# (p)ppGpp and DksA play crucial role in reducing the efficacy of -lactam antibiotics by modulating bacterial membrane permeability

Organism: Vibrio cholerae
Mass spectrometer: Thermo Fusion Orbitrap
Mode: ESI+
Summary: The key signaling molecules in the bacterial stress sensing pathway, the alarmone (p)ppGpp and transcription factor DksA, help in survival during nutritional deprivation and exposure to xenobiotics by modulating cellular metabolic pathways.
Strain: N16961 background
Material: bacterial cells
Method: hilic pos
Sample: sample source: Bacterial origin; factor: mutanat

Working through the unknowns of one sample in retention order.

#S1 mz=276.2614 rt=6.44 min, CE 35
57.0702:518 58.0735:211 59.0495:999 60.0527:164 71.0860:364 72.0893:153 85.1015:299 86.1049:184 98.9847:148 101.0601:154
No confident match or formula.

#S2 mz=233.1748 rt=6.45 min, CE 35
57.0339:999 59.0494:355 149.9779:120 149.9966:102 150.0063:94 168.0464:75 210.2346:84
Ion formula probably C12H25O4+.
Assigned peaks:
  57.0339 C3H5O+
  59.0494 C3H7O+

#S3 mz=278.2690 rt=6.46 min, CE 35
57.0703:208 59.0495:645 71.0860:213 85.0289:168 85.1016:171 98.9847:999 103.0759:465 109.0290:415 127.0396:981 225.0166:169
Ion formula probably C15H36NO3+. The spectrum may be mixed.

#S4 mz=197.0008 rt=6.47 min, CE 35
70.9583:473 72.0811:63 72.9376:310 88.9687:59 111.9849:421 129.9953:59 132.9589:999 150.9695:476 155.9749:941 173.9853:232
Reads as inorganic or metal-containing ion.

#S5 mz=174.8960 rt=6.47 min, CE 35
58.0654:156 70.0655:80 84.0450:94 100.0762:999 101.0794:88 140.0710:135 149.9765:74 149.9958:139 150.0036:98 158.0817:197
Not annotated.

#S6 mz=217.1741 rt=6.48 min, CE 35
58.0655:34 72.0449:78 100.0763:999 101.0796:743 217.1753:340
Tentatively N-[3-(3-acetamidopropylamino)propyl]acetamide, CC(=O)NCCCNCCCNC(C)=O (C10H21N3O2, [M+H]+). The selected precursor is its M+1 isotope peak.

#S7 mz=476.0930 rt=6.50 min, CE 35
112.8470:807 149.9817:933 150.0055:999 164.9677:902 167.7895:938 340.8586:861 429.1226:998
Reads as inorganic or metal-containing ion.

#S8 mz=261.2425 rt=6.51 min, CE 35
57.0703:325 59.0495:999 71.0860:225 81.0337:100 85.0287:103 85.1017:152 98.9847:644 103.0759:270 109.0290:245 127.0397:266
[M+H]+ of C15H32O3; a weak lead is 1-[2-(2-methoxyethoxy)ethoxy]decane, CCCCCCCCCCOCCOCCOC or something close to it. Class: Organooxygen compounds.
Assigned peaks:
  57.0703 C4H9+
  59.0495 C3H7O+
  71.0860 C5H11+
  85.1017 C6H13+
  103.0759 C5H11O2+
Chance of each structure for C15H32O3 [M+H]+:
  1-[2-(2-methoxyethoxy)ethoxy]decane, CCCCCCCCCCOCCOCCOC (0.63)
  not listed (0.37)

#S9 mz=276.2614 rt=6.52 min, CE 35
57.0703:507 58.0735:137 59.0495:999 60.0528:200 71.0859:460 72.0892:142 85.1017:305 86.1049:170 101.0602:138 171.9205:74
Likely formula C16H34O3 ([M+H]+, ion C16H35O3+). The selected precursor is its M+1 isotope peak.

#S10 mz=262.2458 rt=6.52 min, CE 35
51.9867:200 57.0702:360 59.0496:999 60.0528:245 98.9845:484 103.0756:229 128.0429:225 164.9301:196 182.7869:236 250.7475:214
Composition C15H33O3+; not identified further. The selected precursor is its M+1 isotope peak.

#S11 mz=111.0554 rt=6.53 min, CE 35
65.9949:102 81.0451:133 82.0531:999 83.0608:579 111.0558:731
[M+H]+ of C5H6N2O, probably Imidazole-4-acetaldehyde, O=CCc1c[nH]cn1. Class: Azoles.
Assigned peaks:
  81.0451 C4H5N2+ (loss of CH2O)
  83.0608 C4H7N2+ (loss of CO)
  111.0558 precursor
Chance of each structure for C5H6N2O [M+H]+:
  Imidazole-4-acetaldehyde, O=CCc1c[nH]cn1 (0.82)
  not listed (0.18)

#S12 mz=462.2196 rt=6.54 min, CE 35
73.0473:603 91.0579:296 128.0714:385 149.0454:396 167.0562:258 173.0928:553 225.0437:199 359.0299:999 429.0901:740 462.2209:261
Reads as siloxane background ion. The spectrum may be mixed.

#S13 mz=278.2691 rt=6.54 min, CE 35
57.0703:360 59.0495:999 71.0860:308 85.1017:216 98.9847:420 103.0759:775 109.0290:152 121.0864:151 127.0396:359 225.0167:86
[M+NH4]+ of C15H32O3; a weak lead is 1-[2-(2-methoxyethoxy)ethoxy]decane, CCCCCCCCCCOCCOCCOC or something close to it.
Assigned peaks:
  57.0703 C4H9+
  59.0495 C3H7O+
  71.0860 C5H11+
  85.1017 C6H13+
  103.0759 C5H11O2+
  121.0864 C5H13O3+
Chance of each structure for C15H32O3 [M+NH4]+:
  1-[2-(2-methoxyethoxy)ethoxy]decane, CCCCCCCCCCOCCOCCOC (0.63)
  not listed (0.37)

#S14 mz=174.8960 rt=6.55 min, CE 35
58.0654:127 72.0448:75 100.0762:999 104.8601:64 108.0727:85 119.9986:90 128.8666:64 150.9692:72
Not annotated.

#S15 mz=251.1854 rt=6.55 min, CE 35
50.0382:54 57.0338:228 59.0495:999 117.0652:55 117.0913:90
Tentatively Tetrapropylene glycol, CC(O)COC(C)COC(C)COC(C)CO (C12H26O5, [M+H]+). Class: Organooxygen compounds.
Assigned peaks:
  57.0338 C3H5O+
  59.0495 C3H7O+
  117.0913 C6H13O2+
Chance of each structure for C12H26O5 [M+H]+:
  Tetrapropylene glycol, CC(O)COC(C)COC(C)COC(C)CO (0.52)
  CC(O)COC(C)COCC(C)OCC(C)O (0.06)
  1-[2-[2-(2-hydroxypropoxy)propoxy]propoxy]propan-2-ol, CC(O)COCC(C)OCC(C)OCC(C)O (0.05)
  CC(O)COCC(C)OC(C)COCC(C)O (0.05)
  3-[3-[3-(3-hydroxypropoxy)propoxy]propoxy]propan-1-ol, OCCCOCCCOCCCOCCCO (0.05)
  not listed (0.27)

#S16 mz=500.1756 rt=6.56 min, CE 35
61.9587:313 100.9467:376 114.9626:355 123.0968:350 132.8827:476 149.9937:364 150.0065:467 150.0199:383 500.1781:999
Composition C18H31KN5O9+; not identified further. This ion alone may not settle the call.

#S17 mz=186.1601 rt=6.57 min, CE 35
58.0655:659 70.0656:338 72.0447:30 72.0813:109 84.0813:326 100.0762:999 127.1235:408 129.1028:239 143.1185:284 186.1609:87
Likely formula C9H19N3O ([M+H]+, ion C9H20N3O+). The spectrum may be mixed.
Assigned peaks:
  58.0655 C3H8N+
  70.0656 C4H8N+
  72.0813 C4H10N+
  84.0813 C5H10N+
  100.0762 C5H10NO+ (loss of C4H10N2)
  127.1235 C7H15N2+ (loss of C2H5NO)
  129.1028 C6H13N2O+ (loss of C3H7N)
  143.1185 C7H15N2O+ (loss of C2H5N)
  186.1609 precursor

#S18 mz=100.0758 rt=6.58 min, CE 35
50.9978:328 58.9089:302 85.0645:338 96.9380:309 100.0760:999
Composition C5H10NO+; not identified further. Possibly formed in the source.

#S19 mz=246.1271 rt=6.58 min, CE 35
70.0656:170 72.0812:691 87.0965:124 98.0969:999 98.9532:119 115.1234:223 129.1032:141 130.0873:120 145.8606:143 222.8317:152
Ion formula probably C10H20N3O2S+. The spectrum may be mixed.
Assigned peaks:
  70.0656 C4H8N+
  72.0812 C4H10N+
  98.0969 C6H12N+
  115.1234 C6H15N2+
  129.1032 C6H13N2O+
  130.0873 C6H12NO2+

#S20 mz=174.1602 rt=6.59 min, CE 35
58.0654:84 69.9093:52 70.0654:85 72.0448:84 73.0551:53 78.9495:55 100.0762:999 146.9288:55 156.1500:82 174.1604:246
[M+H]+ of C8H19N3O; a weak lead is N-[3-(3-aminopropylamino)propyl]acetamide, CC(=O)NCCCNCCCN or something close to it. Class: Carboxylic acids and derivatives. The spectrum may be mixed.
Assigned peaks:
  58.0654 C3H8N+
  70.0654 C4H8N+
  72.0448 C3H6NO+
  100.0762 C5H10NO+ (loss of C3H10N2)
  156.1500 C8H18N3+ (loss of H2O)
  174.1604 precursor
Chance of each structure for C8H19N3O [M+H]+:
  N-[3-(3-aminopropylamino)propyl]acetamide, CC(=O)NCCCNCCCN (0.37)
  not listed (0.63)

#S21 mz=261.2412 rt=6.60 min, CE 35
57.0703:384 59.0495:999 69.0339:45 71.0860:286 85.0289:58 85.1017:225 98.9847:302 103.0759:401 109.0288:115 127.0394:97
[M+H]+ of C15H32O3; a weak lead is 1-[2-(2-methoxyethoxy)ethoxy]decane, CCCCCCCCCCOCCOCCOC or something close to it. Class: Organooxygen compounds.
Assigned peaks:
  57.0703 C4H9+
  59.0495 C3H7O+
  69.0339 C4H5O+
  71.0860 C5H11+
  85.1017 C6H13+
  103.0759 C5H11O2+
Chance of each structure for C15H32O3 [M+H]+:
  1-[2-(2-methoxyethoxy)ethoxy]decane, CCCCCCCCCCOCCOCCOC (0.63)
  not listed (0.37)

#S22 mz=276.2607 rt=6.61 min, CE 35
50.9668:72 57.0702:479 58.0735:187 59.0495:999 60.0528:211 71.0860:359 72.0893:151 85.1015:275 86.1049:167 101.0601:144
Ion formula probably C16H35O3+. The selected precursor is its M+1 isotope peak.

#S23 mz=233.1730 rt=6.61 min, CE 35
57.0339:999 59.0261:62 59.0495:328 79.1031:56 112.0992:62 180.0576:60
Unassigned.

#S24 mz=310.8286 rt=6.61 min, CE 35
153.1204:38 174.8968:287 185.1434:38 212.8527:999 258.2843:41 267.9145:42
Reads as inorganic or metal-containing ion.

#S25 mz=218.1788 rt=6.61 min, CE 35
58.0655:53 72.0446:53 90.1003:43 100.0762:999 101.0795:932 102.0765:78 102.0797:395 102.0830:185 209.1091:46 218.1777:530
No confident match or formula. The spectrum may be mixed.

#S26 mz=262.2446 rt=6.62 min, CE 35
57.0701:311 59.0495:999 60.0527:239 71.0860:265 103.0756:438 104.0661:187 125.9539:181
No annotation.

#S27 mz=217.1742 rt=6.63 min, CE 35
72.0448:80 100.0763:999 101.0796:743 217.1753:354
Tentatively N-[3-(3-acetamidopropylamino)propyl]acetamide, CC(=O)NCCCNCCCNC(C)=O (C10H21N3O2, [M+H]+). The selected precursor is its M+1 isotope peak.

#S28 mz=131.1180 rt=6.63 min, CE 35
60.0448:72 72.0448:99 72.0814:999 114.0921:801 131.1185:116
[M+H]+ of C6H14N2O, probably N-acetylputrescine, CC(=O)NCCCCN. Class: Carboximidic acids and derivatives.
Assigned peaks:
  60.0448 C2H6NO+ (loss of C4H9N)
  72.0448 C3H6NO+ (loss of C3H9N)
  72.0814 C4H10N+ (loss of C2H5NO)
  114.0921 C6H12NO+ (loss of NH3)
  131.1185 precursor
Chance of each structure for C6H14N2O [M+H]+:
  N-acetylputrescine, CC(=O)NCCCCN (0.83)
  not listed (0.17)

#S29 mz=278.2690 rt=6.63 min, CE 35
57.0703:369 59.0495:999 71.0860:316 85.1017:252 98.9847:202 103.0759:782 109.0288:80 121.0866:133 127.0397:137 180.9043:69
[M+NH4]+ of C15H32O3; a weak lead is 1-[2-(2-methoxyethoxy)ethoxy]decane, CCCCCCCCCCOCCOCCOC or something close to it. Class: Organooxygen compounds.
Assigned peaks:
  57.0703 C4H9+
  59.0495 C3H7O+
  71.0860 C5H11+
  85.1017 C6H13+
  103.0759 C5H11O2+
  121.0866 C5H13O3+
Chance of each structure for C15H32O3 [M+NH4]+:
  1-[2-(2-methoxyethoxy)ethoxy]decane, CCCCCCCCCCOCCOCCOC (0.51)
  2-(1-decoxypropan-2-yloxy)ethanol, CCCCCCCCCCOCC(C)OCCO (0.04)
  not listed (0.45)

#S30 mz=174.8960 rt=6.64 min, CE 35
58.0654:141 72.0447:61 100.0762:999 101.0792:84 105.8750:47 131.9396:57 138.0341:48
Unknown.

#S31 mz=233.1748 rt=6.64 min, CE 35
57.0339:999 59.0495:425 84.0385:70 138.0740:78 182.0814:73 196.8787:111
Ion formula probably C12H25O4+.
Assigned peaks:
  57.0339 C3H5O+
  59.0495 C3H7O+

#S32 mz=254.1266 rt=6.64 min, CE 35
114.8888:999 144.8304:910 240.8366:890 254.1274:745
Composition C10H21KN3O2+; not identified further. This ion alone may not settle the call. Some main peaks are unassigned, so the spectrum may be mixed.

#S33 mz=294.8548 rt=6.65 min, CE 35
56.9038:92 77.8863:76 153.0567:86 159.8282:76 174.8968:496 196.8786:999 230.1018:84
Reads as inorganic or metal-containing ion.

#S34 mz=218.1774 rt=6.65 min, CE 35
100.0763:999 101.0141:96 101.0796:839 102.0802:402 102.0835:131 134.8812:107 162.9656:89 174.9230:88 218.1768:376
Composition C10H22N3O2+; not identified further. The selected precursor is its M+2 isotope peak.
